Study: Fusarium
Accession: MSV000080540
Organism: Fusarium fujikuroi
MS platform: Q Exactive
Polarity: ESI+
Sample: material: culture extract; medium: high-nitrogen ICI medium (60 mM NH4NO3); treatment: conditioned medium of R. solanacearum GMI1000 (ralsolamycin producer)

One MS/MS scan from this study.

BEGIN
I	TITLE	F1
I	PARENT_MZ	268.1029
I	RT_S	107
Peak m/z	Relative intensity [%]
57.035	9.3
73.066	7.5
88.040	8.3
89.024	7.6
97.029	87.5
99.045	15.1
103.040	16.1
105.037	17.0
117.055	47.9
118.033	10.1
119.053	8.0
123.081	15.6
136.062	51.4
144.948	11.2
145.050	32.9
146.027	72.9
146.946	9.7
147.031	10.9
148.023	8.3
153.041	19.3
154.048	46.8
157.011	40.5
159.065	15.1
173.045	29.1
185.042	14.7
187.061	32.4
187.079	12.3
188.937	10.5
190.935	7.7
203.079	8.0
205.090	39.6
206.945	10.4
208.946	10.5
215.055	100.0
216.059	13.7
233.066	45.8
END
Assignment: Losses from the precursor: H2O + NH3 to 233.066, C5H8O4 to 136.062. Tentative composition C9H18NO8+. This ion alone may not settle the call. Estimated probability 0.67.
